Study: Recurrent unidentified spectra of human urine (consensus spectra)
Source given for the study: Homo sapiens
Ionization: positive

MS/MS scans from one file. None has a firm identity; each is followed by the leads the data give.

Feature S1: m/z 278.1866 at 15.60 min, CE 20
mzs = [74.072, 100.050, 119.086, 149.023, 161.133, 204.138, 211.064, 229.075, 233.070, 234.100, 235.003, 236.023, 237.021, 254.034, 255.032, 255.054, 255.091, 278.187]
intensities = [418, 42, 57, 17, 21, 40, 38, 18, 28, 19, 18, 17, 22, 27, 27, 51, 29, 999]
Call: Small ions: 161.133 C12H17+, 119.086 C9H11+, 100.050 C3H6N3O+, 74.072 C2H8N3+. Candidate ion formulas, none certain: C15H24N3O2+ (45% of fragment height). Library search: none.

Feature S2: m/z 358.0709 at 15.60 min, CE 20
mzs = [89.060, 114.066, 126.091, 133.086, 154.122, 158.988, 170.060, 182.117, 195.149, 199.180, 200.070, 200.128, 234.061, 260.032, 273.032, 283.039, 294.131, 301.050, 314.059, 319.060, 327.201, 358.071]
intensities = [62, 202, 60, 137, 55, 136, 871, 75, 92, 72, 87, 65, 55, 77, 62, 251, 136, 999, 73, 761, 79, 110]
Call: Mass differences fit C2H5NO2 to 283.039. Candidate ion formulas, none certain: C13H16N3O7S+ (68% of fragment height). If right, neutral C13H15N3O7S, [M+H]+. If C13H16N3O7S+: peaks explained: 319.060 C11H15N2O7S+, 301.050 C11H13N2O6S+, 283.039 C11H11N2O5S+, 234.061 C8H12NO7+, 182.117 C10H16NO2+, 126.091 C7H12NO+, 114.066 C4H8N3O+, 89.060 C4H9O2+. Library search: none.

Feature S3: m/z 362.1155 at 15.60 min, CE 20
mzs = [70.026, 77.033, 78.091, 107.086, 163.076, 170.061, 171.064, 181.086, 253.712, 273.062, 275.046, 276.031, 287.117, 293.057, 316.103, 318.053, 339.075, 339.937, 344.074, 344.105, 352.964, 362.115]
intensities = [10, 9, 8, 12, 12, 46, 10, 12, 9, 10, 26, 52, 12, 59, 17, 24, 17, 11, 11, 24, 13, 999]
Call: Mass differences fit H2O to 344.105. Small ions: 107.086 C8H11+. No confident formula. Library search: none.

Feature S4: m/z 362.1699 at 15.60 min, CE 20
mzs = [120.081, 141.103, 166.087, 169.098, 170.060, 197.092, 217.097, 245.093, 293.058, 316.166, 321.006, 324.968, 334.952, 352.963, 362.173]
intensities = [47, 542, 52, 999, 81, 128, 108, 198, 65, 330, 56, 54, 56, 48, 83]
label = ["C8H10N+", "C7H13N2O+", "C9H12NO2+", "C8H13N2O2+", "C11H8NO+", "C9H13N2O3+", "C12H13N2O2+", "C13H13N2O3+", "", "C17H22N3O3+ (CH2O2 lost)", "", "", "", "", "C18H24N3O5+ (precursor)"]
Call: C18H24N3O5+; most likely C18H23N3O5 as [M+H]+. No structure assigned. Likely class: Carboxylic acids and derivatives. (p = 0.72).
Structure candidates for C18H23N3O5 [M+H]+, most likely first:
CC(C)C1N=C(O)C(CC(=O)NC(Cc2ccccc2)C(=O)O)N=C1O (in silico), p=0.14
other, p=0.86

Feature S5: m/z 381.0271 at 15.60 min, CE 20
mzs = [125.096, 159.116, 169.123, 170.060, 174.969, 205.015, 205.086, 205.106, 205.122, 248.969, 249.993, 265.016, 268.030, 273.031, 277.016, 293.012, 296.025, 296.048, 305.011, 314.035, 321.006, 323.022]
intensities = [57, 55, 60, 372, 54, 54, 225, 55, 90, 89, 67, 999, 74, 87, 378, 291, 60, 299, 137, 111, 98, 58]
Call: Small ions: 169.123 C10H17O2+, 125.096 C8H13O+. No confident formula. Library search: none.

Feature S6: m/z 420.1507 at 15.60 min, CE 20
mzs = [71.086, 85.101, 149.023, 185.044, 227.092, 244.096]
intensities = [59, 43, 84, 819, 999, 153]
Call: Candidate ion formulas, none certain: C17H26NO11+ (63% of fragment height). If right, neutral C17H22O11, [M+NH4]+. If C17H26NO11+: fragments: 244.096 C14H14NO3+, 227.092 C11H15O5+, 185.044 C8H9O5+, 149.023 C8H5O3+, 85.101 C6H13+, 71.086 C5H11+. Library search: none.

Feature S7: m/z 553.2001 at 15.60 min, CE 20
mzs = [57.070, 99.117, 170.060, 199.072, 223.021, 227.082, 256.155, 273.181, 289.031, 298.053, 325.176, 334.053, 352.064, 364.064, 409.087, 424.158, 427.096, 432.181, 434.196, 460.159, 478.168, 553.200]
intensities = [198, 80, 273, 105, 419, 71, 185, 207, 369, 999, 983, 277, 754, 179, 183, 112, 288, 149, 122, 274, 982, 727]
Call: Mass differences fit C2H5NO2 to 478.168, C5H7NO3 to 424.158. Small ions: 99.117 C7H15+, 57.070 C4H9+. Candidate ion formulas, none certain: C29H33N2O7S+ (100% of fragment height). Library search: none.

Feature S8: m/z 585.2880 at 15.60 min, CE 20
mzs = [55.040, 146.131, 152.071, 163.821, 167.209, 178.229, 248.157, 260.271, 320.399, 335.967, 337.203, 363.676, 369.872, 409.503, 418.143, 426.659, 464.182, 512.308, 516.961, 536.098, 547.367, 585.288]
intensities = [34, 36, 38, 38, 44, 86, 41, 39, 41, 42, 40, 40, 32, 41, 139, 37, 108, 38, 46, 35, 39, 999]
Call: Best ion formula, uncertain: C24H50KO13+. Another ion of the same compound would help confirm this.

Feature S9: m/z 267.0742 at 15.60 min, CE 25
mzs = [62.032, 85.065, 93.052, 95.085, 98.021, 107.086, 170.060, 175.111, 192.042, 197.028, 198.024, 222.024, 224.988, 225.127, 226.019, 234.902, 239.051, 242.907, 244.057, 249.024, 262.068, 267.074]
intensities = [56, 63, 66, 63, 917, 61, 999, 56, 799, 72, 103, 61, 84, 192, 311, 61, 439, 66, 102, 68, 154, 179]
label = ["", "C5H9O+", "", "", "C2H5NNaO2+", "", "C11H8NO+ (C2H4NNaO2 lost)", "", "C11H7NNaO+ (C2H5NO2 lost)", "", "", "", "", "", "", "", "", "", "", "", "", "C13H12N2NaO3+ (precursor)"]
Call: C13H12N2NaO3+; most likely C13H12N2O3 as [M+Na]+. No structure assigned. A better scan would help confirm this. (p = 0.87).
Structure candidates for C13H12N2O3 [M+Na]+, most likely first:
Indolyl-3-acryloylglycine, O=C(O)CNC(=O)C=Cc1c[nH]c2ccccc12, p=0.39
2-[3-(1H-indol-2-yl)prop-2-enoylamino]acetic acid, O=C(O)CNC(=O)C=Cc1cc2ccccc2[nH]1, p=0.13
other, p=0.48

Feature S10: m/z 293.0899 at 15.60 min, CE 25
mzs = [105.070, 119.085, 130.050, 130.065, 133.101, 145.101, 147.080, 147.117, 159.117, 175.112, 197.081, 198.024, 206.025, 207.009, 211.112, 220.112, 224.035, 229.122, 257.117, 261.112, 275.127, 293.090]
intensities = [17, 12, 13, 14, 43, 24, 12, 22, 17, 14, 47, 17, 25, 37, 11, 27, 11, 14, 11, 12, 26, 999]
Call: Small ions: 147.080 C10H11O+, 145.101 C11H13+, 130.065 C9H8N+, 130.050 C5H8NO3+, 119.085 C9H11+, 105.070 C8H9+. Possible markers: 130.065 (indole methylene). No confident formula. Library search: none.

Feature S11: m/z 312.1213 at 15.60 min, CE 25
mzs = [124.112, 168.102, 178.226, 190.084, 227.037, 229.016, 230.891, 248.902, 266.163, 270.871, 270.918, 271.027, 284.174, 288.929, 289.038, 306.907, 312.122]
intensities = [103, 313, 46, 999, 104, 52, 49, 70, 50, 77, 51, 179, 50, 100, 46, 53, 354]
label = ["C8H14N+", "C9H14NO2+", "", "C9H13NNaO2+", "", "", "", "", "", "", "", "", "", "", "", "", "C16H19NNaO4+ (precursor)"]
Call: [M+Na]+ of C16H19NO4; best candidate, uncertain: Norcocaine, COC(=O)C1C2CCC(CC1OC(=O)c1ccccc1)N2. (p = 0.56).
Structure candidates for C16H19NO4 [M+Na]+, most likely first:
Norcocaine, COC(=O)C1C2CCC(CC1OC(=O)c1ccccc1)N2, p=0.56
other, p=0.44

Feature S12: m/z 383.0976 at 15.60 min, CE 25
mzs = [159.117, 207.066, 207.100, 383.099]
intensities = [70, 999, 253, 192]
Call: Mass differences fit C6H8O6 to 207.066. Small ions: 159.117 C12H15+. No confident formula. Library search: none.

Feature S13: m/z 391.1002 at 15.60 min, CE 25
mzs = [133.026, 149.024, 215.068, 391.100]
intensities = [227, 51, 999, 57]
label = ["C6H6NaO2+", "C8H5O3+", "C11H12NaO3+", "C17H20NaO9+ (precursor)"]
Call: C17H20NaO9+; most likely C17H20O9 as [M+Na]+. No structure assigned. Likely class: Organooxygen compounds. (p = 0.77)

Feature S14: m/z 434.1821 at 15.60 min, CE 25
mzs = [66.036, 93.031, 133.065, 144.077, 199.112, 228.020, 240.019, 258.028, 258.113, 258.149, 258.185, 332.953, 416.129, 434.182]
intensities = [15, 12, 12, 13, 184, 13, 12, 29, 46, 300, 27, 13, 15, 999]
label = ["", "", "C9H9O+", "", "C14H15O+", "", "", "", "C15H16NO3+", "C16H20NO2+", "C17H24NO+", "", "", "C22H28NO8+ (precursor)"]
Call: Best ion formula, uncertain: C22H28NO8+. (p = 0.60)

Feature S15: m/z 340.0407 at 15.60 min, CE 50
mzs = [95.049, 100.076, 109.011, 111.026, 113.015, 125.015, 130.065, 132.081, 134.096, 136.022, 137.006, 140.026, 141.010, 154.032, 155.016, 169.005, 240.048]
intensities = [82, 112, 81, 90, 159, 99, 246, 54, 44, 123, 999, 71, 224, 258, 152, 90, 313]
label = ["C6H7O+", "C5H10NO+", "C6H5S+", "C6H7S+", "C6H6Cl+", "C7H6Cl+", "C9H8N+", "C9H10N+", "C9H12N+", "C7H6NS+", "C7H5OS+", "C7H7ClN+", "C7H6ClO+", "C7H8NOS+", "C7H7O2S+", "C8H6ClO2+", "C14H10NOS+ (CH5ClO3 lost)"]
Call: Best ion formula, uncertain: C15H15ClNO4S+. (p = 0.53)

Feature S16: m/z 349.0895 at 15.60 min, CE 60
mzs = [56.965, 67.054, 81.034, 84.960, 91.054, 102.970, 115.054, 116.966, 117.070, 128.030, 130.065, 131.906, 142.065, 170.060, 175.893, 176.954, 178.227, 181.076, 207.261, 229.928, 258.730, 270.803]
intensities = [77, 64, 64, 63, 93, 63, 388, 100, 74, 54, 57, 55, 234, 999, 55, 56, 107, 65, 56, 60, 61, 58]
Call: Small ions: 142.065 C10H8N+, 130.065 C9H8N+, 117.070 C9H9+, 115.054 C9H7+, 91.054 C7H7+, 81.034 C5H5O+, 67.054 C5H7+. No confident formula. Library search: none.

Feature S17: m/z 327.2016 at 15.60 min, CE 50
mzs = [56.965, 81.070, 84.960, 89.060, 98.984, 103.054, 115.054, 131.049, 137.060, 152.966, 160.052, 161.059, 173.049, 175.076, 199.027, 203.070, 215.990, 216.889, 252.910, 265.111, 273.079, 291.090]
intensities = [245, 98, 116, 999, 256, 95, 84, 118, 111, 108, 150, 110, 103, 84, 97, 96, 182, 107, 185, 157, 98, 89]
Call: [M+H]+ of C14H30O8; best candidate, uncertain: heptaethylene glycol, OCCOCCOCCOCCOCCOCCOCCO.

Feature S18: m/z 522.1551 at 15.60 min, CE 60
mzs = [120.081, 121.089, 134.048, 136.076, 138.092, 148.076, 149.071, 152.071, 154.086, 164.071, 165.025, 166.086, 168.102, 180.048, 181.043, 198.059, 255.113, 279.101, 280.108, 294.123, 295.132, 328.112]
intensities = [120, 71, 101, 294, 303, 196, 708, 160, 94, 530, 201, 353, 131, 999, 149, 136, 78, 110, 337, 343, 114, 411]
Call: Small ions: 154.086 C8H12NO2+, 152.071 C8H10NO2+, 138.092 C8H12NO+, 136.076 C8H10NO+, 120.081 C8H10N+. Possible markers: 136.076 (tyrosine immonium). Candidate ion formulas, none certain: C23H28N3O9S+ (100% of fragment height). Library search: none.

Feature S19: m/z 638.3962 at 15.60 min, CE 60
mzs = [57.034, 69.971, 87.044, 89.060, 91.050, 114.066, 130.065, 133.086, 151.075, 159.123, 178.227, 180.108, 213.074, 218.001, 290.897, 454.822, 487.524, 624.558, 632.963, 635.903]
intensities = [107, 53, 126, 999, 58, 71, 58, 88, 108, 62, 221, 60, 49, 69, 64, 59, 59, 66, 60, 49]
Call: Small ions: 133.086 C6H13O3+, 130.065 C9H8N+, 114.066 C4H8N3O+, 89.060 C4H9O2+, 87.044 C4H7O2+, 57.034 C3H5O+. Possible markers: 89.060 (polyethylene glycol unit). Candidate ion formulas, none certain: C40H52N3O4+ (49% of fragment height). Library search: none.

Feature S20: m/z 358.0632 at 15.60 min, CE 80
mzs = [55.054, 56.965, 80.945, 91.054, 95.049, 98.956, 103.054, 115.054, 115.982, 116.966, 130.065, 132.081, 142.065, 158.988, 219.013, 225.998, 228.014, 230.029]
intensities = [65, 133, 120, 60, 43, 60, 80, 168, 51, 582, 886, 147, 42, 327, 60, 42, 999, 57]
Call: Small ions: 132.081 C9H10N+, 130.065 C9H8N+, 115.054 C9H7+, 103.054 C8H7+, 91.054 C7H7+, 55.054 C4H7+. Possible markers: 130.065 (indole methylene). No confident formula. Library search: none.

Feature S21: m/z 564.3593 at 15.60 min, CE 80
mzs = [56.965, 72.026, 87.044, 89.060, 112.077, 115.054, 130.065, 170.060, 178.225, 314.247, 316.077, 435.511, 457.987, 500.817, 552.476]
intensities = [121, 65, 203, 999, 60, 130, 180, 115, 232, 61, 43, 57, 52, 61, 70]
label = ["", "", "C4H7O2+", "C4H9O2+", "", "C9H7+", "", "C11H8NO+", "", "", "", "", "", "", ""]
Call: [M+NH4]+ of C24H50O13; probably dodecaethylene glycol, OCCOCCOCCOCCOCCOCCOCCOCCOCCOCCOCCOCCO or a near isomer. A better scan would help confirm this. (p = 0.71).
Structure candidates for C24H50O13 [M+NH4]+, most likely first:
dodecaethylene glycol, OCCOCCOCCOCCOCCOCCOCCOCCOCCOCCOCCOCCO, p=0.32
other, p=0.68

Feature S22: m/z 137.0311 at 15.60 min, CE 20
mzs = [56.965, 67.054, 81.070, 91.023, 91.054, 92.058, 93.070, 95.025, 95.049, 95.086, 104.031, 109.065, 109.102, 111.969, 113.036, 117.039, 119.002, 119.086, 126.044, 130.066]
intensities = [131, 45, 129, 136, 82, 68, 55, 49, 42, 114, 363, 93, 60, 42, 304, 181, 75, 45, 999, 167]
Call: Small ions: 91.054 C7H7+. No confident formula. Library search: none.
